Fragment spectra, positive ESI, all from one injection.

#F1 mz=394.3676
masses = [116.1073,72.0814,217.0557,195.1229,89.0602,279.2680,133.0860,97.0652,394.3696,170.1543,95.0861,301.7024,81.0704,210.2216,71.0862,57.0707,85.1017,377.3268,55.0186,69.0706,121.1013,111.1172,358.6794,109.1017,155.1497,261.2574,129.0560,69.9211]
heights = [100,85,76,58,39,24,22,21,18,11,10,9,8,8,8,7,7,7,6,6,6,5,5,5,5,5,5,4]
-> Tentative composition C25H48NO2+. Estimated probability 0.70. RT = 698 s.
Fragment ions: 55.0186 = C3H3O+; 57.0707 = C4H9+; 69.0706 = C5H9+; 71.0862 = C5H11+; 72.0814 = C4H10N+; 81.0704 = C6H9+; 85.1017 = C6H13+; 95.0861 = C7H11+; 97.0652 = C6H9O+; 109.1017 = C8H13+; 111.1172 = C8H15+; 116.1073 = C6H14NO+; 121.1013 = C9H13+; 170.1543 = C10H20NO+; 210.2216 = C14H28N+ loss of C11H20O2; 261.2574 = C19H33+ loss of C6H15NO2; 279.2680 = C19H35O+ loss of C6H13NO; 394.3696 = precursor

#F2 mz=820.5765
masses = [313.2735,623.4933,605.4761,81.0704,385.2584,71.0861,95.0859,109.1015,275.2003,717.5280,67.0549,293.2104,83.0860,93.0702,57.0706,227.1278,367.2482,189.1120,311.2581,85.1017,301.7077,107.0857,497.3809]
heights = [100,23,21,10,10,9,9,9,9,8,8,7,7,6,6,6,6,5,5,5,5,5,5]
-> By mass alone: 109.1015 C8H13+, 95.0859 C7H11+, 93.0702 C7H9+, 83.0860 C6H11+, 81.0704 C6H9+, 71.0861 C5H11+. RT = 699 s

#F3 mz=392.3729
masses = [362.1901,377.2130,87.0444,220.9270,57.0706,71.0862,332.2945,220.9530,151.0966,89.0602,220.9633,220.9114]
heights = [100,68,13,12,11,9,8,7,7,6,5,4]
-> Tentative composition C22H50NO4+. The call may need more than this one scan. RT = 690 s

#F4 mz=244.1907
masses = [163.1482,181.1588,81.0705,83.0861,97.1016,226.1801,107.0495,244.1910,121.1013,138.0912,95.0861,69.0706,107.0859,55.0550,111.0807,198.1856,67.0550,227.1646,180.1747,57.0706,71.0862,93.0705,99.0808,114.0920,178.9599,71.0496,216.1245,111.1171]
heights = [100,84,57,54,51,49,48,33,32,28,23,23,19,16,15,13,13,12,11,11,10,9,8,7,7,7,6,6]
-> C13H26NO3+; most likely C13H25NO3 as [M+H]+. No structure assigned. Likely class: Fatty Acyls. Estimated probability 0.90. RT = 703 s.
Chance of each structure for C13H25NO3 [M+H]+: 13-amino-13-oxotridecanoic acid, NC(=O)CCCCCCCCCCCC(=O)O (in silico) (0.13); none of these (0.87)
Fragment ions: 55.0550 = C4H7+ loss of C9H19NO3; 57.0706 = C4H9+ loss of C9H17NO3; 67.0550 = C5H7+ loss of C8H19NO3; 69.0706 = C5H9+ loss of C8H17NO3; 71.0496 = C4H7O+ loss of C9H19NO2; 71.0862 = C5H11+ loss of C8H15NO3; 81.0705 = C6H9+ loss of C7H17NO3; 83.0861 = C6H11+ loss of C7H15NO3; 93.0705 = C7H9+ loss of C6H17NO3; 95.0861 = C7H11+ loss of C6H15NO3; 97.1016 = C7H13+ loss of C6H13NO3; 99.0808 = C6H11O+ loss of C7H15NO2; 107.0495 = C7H7O+ loss of C6H19NO2; 107.0859 = C8H11+ loss of C5H15NO3; 111.0807 = C7H11O+ loss of C6H15NO2; 111.1171 = C8H15+ loss of C5H11NO3; 114.0920 = C6H12NO+ loss of C7H14O2; 121.1013 = C9H13+ loss of C4H13NO3; 163.1482 = C12H19+ loss of CH7NO3; 180.1747 = C12H22N+ loss of CH2O2 + H2O; 181.1588 = C12H21O+ loss of CH5NO2; 198.1856 = C12H24NO+ loss of CH2O2; 226.1801 = C13H24NO2+ loss of H2O; 227.1646 = C13H23O3+ loss of NH3; 244.1910 = precursor

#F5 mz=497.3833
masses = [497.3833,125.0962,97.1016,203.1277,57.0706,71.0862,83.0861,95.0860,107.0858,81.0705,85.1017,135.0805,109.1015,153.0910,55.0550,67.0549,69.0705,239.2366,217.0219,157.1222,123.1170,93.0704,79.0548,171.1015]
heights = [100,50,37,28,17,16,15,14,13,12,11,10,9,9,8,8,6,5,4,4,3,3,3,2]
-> Tentative composition C29H53O6+. RT = 693 s.
Fragment ions: 55.0550 = C4H7+; 57.0706 = C4H9+; 67.0549 = C5H7+; 69.0705 = C5H9+; 71.0862 = C5H11+; 79.0548 = C6H7+; 81.0705 = C6H9+; 83.0861 = C6H11+; 85.1017 = C6H13+; 93.0704 = C7H9+; 95.0860 = C7H11+; 97.1016 = C7H13+; 107.0858 = C8H11+; 109.1015 = C8H13+; 123.1170 = C9H15+; 125.0962 = C8H13O+; 135.0805 = C9H11O+; 153.0910 = C9H13O2+; 157.1222 = C9H17O2+; 171.1015 = C9H15O3+; 203.1277 = C10H19O4+; 239.2366 = C16H31O+; 497.3833 = precursor

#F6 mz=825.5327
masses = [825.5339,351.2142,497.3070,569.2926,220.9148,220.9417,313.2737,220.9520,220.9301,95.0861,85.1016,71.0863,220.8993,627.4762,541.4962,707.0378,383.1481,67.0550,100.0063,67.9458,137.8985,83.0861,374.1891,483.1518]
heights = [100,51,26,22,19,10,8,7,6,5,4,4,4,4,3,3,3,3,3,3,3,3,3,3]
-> By mass alone: 95.0861 C7H11+, 85.1016 C6H13+, 83.0861 C6H11+. RT = 703 s

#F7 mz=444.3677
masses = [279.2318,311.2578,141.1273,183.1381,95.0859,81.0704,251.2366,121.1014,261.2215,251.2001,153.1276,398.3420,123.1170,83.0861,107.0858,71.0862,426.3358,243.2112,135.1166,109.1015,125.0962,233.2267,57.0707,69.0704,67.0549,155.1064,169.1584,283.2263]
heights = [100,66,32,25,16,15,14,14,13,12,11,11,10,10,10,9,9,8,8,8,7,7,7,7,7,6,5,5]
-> C25H50NO5+; most likely C25H46O5 as [M+NH4]+. No structure assigned. This scan alone may not settle the call. Estimated probability 0.72. RT = 699 s.
Fragment ions: 57.0707 = C4H9+; 67.0549 = C5H7+; 69.0704 = C5H9+; 71.0862 = C5H11+; 81.0704 = C6H9+; 83.0861 = C6H11+; 95.0859 = C7H11+; 107.0858 = C8H11+; 109.1015 = C8H13+; 121.1014 = C9H13+; 123.1170 = C9H15+; 125.0962 = C8H13O+; 135.1166 = C10H15+; 141.1273 = C9H17O+; 153.1276 = C10H17O+; 155.1064 = C9H15O2+; 169.1584 = C11H21O+; 183.1381 = C11H19O2+; 233.2267 = C17H29+; 243.2112 = C18H27+; 251.2366 = C17H31O+ loss of C8H19NO4; 283.2263 = C17H31O3+ loss of C8H19NO2; 311.2578 = C19H35O3+ loss of C6H15NO2

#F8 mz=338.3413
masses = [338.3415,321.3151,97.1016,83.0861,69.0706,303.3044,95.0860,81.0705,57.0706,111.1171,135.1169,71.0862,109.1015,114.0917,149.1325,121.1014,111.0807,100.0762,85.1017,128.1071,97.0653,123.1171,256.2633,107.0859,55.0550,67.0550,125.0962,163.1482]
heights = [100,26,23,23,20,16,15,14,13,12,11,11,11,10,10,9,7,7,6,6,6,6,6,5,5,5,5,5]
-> C22H44NO+; most likely C22H43NO as [M+H]+. No structure assigned. Estimated probability 0.96. RT = 694 s.
Fragment ions: 55.0550 = C4H7+; 57.0706 = C4H9+; 67.0550 = C5H7+; 69.0706 = C5H9+; 71.0862 = C5H11+; 81.0705 = C6H9+; 83.0861 = C6H11+; 85.1017 = C6H13+; 95.0860 = C7H11+; 97.0653 = C6H9O+; 97.1016 = C7H13+; 100.0762 = C5H10NO+; 107.0859 = C8H11+; 109.1015 = C8H13+; 111.0807 = C7H11O+; 111.1171 = C8H15+; 114.0917 = C6H12NO+; 121.1014 = C9H13+; 123.1171 = C9H15+; 125.0962 = C8H13O+; 128.1071 = C7H14NO+; 135.1169 = C10H15+; 149.1325 = C11H17+ loss of C11H27NO; 163.1482 = C12H19+ loss of C10H25NO; 256.2633 = C16H34NO+ loss of C6H10; 303.3044 = C22H39+ loss of H2O + NH3; 321.3151 = C22H41O+ loss of NH3; 338.3415 = precursor

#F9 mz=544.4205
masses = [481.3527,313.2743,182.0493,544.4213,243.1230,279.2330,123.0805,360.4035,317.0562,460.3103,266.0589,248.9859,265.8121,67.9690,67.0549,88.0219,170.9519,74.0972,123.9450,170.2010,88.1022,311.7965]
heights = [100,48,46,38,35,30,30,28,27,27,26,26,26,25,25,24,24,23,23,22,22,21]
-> Ion formula C30H58NO7+; adduct and structure open. This scan alone may not settle the call. RT = 695 s

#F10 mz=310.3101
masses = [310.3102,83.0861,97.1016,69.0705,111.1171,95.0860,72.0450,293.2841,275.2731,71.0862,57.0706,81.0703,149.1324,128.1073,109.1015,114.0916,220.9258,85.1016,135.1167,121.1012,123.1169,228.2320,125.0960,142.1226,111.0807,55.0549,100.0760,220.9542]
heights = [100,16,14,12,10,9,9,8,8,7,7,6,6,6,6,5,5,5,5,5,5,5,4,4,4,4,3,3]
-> A weak lead: FA 20:1 amide, C20H39NO, [M+H]+. Estimated probability 0.62. RT = 687 s.
Fragment ions: 55.0549 = C4H7+; 57.0706 = C4H9+; 69.0705 = C5H9+; 71.0862 = C5H11+; 72.0450 = C3H6NO+; 81.0703 = C6H9+; 83.0861 = C6H11+; 85.1016 = C6H13+; 95.0860 = C7H11+; 97.1016 = C7H13+; 100.0760 = C5H10NO+; 109.1015 = C8H13+; 111.0807 = C7H11O+ loss of C13H29N; 111.1171 = C8H15+ loss of C12H25NO; 114.0916 = C6H12NO+ loss of C14H28; 121.1012 = C9H13+ loss of C11H27NO; 123.1169 = C9H15+ loss of C11H25NO; 125.0960 = C8H13O+ loss of C12H27N; 128.1073 = C7H14NO+ loss of C13H26; 135.1167 = C10H15+ loss of C10H25NO; 142.1226 = C8H16NO+ loss of C12H24; 149.1324 = C11H17+ loss of C9H23NO; 228.2320 = C14H30NO+ loss of C6H10; 275.2731 = C20H35+ loss of H2O + NH3; 293.2841 = C20H37O+ loss of NH3; 310.3102 = precursor

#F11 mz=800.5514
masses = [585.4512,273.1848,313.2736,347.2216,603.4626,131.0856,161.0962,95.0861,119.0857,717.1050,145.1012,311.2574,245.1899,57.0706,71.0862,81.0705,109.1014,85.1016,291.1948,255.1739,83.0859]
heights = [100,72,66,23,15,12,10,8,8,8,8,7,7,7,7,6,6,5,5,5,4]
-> Tentative composition C43H78NO12+. This ion alone may not settle the call. Estimated probability 0.59. RT = 688 s.
Fragment ions: 57.0706 = C4H9+; 71.0862 = C5H11+; 81.0705 = C6H9+; 83.0859 = C6H11+; 85.1016 = C6H13+; 95.0861 = C7H11+; 109.1014 = C8H13+; 119.0857 = C9H11+; 131.0856 = C10H11+; 145.1012 = C11H13+; 161.0962 = C11H13O+; 245.1899 = C17H25O+; 255.1739 = C18H23O+; 273.1848 = C18H25O2+; 313.2736 = C19H37O3+; 347.2216 = C21H31O4+; 603.4626 = C37H63O6+ loss of C6H15NO6

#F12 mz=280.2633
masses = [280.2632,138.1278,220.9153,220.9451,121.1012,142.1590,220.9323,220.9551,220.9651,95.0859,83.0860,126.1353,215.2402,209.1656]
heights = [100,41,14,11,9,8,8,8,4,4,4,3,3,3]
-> Tentative composition C18H34NO+. Estimated probability 0.52. RT = 698 s.
Fragment ions: 83.0860 = C6H11+ loss of C12H23NO; 95.0859 = C7H11+ loss of C11H23NO; 121.1012 = C9H13+ loss of C9H21NO; 138.1278 = C9H16N+ loss of C9H18O; 142.1590 = C9H20N+ loss of C9H14O; 280.2632 = precursor

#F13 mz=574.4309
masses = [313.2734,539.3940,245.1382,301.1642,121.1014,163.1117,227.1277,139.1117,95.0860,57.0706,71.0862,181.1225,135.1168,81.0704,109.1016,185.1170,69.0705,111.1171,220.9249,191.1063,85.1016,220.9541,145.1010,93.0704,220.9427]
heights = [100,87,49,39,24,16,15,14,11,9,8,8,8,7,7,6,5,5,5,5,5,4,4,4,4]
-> Tentative composition C31H60NO8+. RT = 695 s.
Fragment ions: 57.0706 = C4H9+; 69.0705 = C5H9+; 71.0862 = C5H11+; 81.0704 = C6H9+; 85.1016 = C6H13+; 93.0704 = C7H9+; 95.0860 = C7H11+; 109.1016 = C8H13+; 111.1171 = C8H15+; 121.1014 = C9H13+; 135.1168 = C10H15+; 139.1117 = C9H15O+; 145.1010 = C11H13+; 163.1117 = C11H15O+; 181.1225 = C11H17O2+; 185.1170 = C10H17O3+; 191.1063 = C12H15O2+; 227.1277 = C12H19O4+; 245.1382 = C12H21O5+; 301.1642 = C15H25O6+; 313.2734 = C19H37O3+; 539.3940 = C31H55O7+ loss of H2O + NH3

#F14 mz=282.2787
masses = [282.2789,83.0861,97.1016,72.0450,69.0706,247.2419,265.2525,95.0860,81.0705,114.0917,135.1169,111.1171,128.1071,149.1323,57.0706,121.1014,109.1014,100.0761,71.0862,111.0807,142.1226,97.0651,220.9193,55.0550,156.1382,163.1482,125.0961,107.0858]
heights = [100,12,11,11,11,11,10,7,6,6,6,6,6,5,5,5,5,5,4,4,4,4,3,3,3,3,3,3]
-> C18H36NO+; most likely C18H35NO as [M+H]+. No structure assigned. Estimated probability 0.71. RT = 693 s.
Fragment ions: 55.0550 = C4H7+; 57.0706 = C4H9+; 69.0706 = C5H9+; 71.0862 = C5H11+; 72.0450 = C3H6NO+; 81.0705 = C6H9+; 83.0861 = C6H11+ loss of C12H25NO; 95.0860 = C7H11+ loss of C11H25NO; 97.0651 = C6H9O+ loss of C12H27N; 97.1016 = C7H13+ loss of C11H23NO; 100.0761 = C5H10NO+ loss of C13H26; 107.0858 = C8H11+ loss of C10H25NO; 109.1014 = C8H13+ loss of C10H23NO; 111.0807 = C7H11O+ loss of C11H25N; 111.1171 = C8H15+ loss of C10H21NO; 114.0917 = C6H12NO+ loss of C12H24; 121.1014 = C9H13+ loss of C9H23NO; 125.0961 = C8H13O+ loss of C10H23N; 128.1071 = C7H14NO+ loss of C11H22; 135.1169 = C10H15+ loss of C8H21NO; 142.1226 = C8H16NO+ loss of C10H20; 149.1323 = C11H17+ loss of C7H19NO; 156.1382 = C9H18NO+ loss of C9H18; 247.2419 = C18H31+ loss of H2O + NH3; 265.2525 = C18H33O+ loss of NH3; 282.2789 = precursor

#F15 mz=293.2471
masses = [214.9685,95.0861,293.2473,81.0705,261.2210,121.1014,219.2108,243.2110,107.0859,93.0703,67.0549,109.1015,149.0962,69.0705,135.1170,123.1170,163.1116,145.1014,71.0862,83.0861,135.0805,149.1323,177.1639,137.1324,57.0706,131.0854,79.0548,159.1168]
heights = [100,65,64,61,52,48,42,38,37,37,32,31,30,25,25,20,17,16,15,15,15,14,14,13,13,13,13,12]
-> Ion formula C19H33O2+; adduct and structure open. Likely class: Fatty Acyls. Estimated probability 1.00. RT = 690 s.
Fragment ions: 57.0706 = C4H9+; 67.0549 = C5H7+; 69.0705 = C5H9+; 71.0862 = C5H11+; 79.0548 = C6H7+; 81.0705 = C6H9+; 83.0861 = C6H11+; 93.0703 = C7H9+; 95.0861 = C7H11+ loss of C12H22O2; 107.0859 = C8H11+ loss of C11H22O2; 109.1015 = C8H13+ loss of C11H20O2; 121.1014 = C9H13+ loss of C10H20O2; 123.1170 = C9H15+ loss of C10H18O2; 131.0854 = C10H11+ loss of C9H22O2; 135.0805 = C9H11O+ loss of C10H22O; 135.1170 = C10H15+ loss of C9H18O2; 137.1324 = C10H17+ loss of C9H16O2; 145.1014 = C11H13+ loss of C8H20O2; 149.0962 = C10H13O+ loss of C9H20O; 149.1323 = C11H17+ loss of C8H16O2; 159.1168 = C12H15+ loss of C7H18O2; 163.1116 = C11H15O+ loss of C8H18O; 177.1639 = C13H21+ loss of C6H12O2; 219.2108 = C16H27+ loss of C3H6O2; 243.2110 = C18H27+ loss of CH6O2; 261.2210 = C18H29O+ loss of CH4O; 293.2473 = precursor

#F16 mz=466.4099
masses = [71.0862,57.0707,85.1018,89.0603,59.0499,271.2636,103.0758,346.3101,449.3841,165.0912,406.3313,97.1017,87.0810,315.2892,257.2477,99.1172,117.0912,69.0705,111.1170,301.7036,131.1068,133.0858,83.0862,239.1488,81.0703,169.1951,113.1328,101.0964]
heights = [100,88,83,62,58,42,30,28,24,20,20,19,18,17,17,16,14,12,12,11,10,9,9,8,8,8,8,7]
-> [M+NH4]+ of C25H52O6; a weak lead is CCCCCCCCCCCCCCCOCCOCCOCCOCCOCCO or something close to it. Likely class: Organooxygen compounds. Estimated probability 0.50. RT = 698 s.
Chance of each structure for C25H52O6 [M+NH4]+: CCCCCCCCCCCCCCCOCCOCCOCCOCCOCCO (0.12); CCCCCCCCCCCCCOCC(C)OCC(C)OCCOCCOCCO (0.05); none of these (0.83)
Fragment ions: 57.0707 = C4H9+; 59.0499 = C3H7O+; 69.0705 = C5H9+; 71.0862 = C5H11+; 81.0703 = C6H9+; 83.0862 = C6H11+; 85.1018 = C6H13+; 87.0810 = C5H11O+; 97.1017 = C7H13+; 99.1172 = C7H15+; 101.0964 = C6H13O+; 103.0758 = C5H11O2+; 111.1170 = C8H15+; 113.1328 = C8H17+; 117.0912 = C6H13O2+; 131.1068 = C7H15O2+; 165.0912 = C10H13O2+; 169.1951 = C12H25+; 239.1488 = C10H23O6+; 449.3841 = C25H53O6+ loss of NH3

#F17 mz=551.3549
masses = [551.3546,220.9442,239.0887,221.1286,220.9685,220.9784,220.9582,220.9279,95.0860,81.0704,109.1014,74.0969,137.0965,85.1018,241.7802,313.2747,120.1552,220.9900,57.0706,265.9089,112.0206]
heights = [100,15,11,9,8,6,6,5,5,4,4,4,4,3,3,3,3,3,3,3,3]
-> Ion formula C29H52NaO8+; adduct and structure open. This ion alone may not settle the call. RT = 700 s

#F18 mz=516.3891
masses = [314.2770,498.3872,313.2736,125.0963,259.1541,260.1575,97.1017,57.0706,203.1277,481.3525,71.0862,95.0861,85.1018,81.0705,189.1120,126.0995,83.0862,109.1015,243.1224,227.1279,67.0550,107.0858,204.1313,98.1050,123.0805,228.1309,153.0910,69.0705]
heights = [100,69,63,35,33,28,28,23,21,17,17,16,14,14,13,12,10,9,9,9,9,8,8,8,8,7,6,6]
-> Ion formula C28H54NO7+; adduct and structure open. Likely class: Glycerolipids. This scan alone may not settle the call. Estimated probability 0.97. RT = 692 s.
Fragment ions: 57.0706 = C4H9+; 67.0550 = C5H7+; 69.0705 = C5H9+; 71.0862 = C5H11+; 81.0705 = C6H9+; 83.0862 = C6H11+; 85.1018 = C6H13+; 95.0861 = C7H11+; 97.1017 = C7H13+; 107.0858 = C8H11+; 109.1015 = C8H13+; 123.0805 = C8H11O+; 125.0963 = C8H13O+; 153.0910 = C9H13O2+; 189.1120 = C9H17O4+; 203.1277 = C10H19O4+; 227.1279 = C12H19O4+; 243.1224 = C12H19O5+; 259.1541 = C13H23O5+; 313.2736 = C19H37O3+; 481.3525 = C28H49O6+ loss of H2O + NH3

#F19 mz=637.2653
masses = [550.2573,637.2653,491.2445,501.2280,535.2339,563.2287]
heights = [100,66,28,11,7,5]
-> Ranked ion formulas (unconfirmed): C36H37N4O7+, score 0.09. RT = 704 s

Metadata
Source given for the study: environmental samples
Study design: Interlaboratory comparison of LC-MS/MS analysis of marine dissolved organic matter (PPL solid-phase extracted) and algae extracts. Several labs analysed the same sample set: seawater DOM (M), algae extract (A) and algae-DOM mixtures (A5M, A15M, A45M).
Extract: PPL solid-phase extraction
Material: algae extract
Method: laboratory 8
Title: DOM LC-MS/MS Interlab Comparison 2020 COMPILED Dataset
